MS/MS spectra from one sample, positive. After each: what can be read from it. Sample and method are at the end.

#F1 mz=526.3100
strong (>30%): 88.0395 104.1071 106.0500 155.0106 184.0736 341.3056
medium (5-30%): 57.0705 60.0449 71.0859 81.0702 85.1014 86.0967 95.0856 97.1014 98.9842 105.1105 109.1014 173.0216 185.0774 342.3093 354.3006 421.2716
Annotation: Low-mass fragments fit 109.1014 C8H13+, 106.0500 C3H8NO3+, 104.1071 C5H14NO+, 97.1014 C7H13+, 95.0856 C7H11+, 88.0395 C3H6NO2+, 86.0967 C5H12N+, 85.1014 C6H13+, 81.0702 C6H9+, 71.0859 C5H11+, 60.0449 C2H6NO+, 57.0705 C4H9+. Often a marker: 104.1071 (choline); isomers are possible. No confident formula. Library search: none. It comes off at 7.1 min.

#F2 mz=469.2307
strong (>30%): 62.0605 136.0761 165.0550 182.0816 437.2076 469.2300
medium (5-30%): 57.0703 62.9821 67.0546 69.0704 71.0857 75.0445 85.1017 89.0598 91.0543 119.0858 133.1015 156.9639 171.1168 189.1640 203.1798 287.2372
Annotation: Low-mass fragments fit 171.1168 C13H15+, 136.0761 C8H10NO+, 133.1015 C10H13+, 119.0858 C9H11+, 91.0543 C7H7+, 89.0598 C4H9O2+, 85.1017 C6H13+, 75.0445 C3H7O2+, 71.0857 C5H11+, 69.0704 C5H9+, 67.0546 C5H7+, 62.0605 C2H8NO+, 57.0703 C4H9+. Often a marker: 136.0761 (tyrosine immonium); isomers are possible. No confident formula. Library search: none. It comes off at 7.1 min.

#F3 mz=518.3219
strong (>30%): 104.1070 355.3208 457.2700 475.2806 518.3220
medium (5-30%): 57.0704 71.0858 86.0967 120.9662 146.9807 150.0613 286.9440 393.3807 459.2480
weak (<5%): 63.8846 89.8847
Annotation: A weak lead: LPE 19:0, C24H50NO7P, [M+Na]+. (p = 0.59). It comes off at 7.1 min.
Annotated peaks: 518.3220 = precursor; 475.2806 = C22H45NaO7P+ (C2H5N lost); 459.2480 = C21H41NaO7P+ (C3H9N lost); 457.2700 = C22H43NaO6P+ (C2H7NO lost); 355.3208 = C22H43O3+; 104.1070 = C5H14NO+; 86.0967 = C5H12N+; 71.0858 = C5H11+; 57.0704 = C4H9+

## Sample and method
Organism or sample type: Mus musculus
Instrument: Q Exactive
This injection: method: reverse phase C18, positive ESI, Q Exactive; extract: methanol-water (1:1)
Dataset: ABX 3D Mouse Plates 1-16
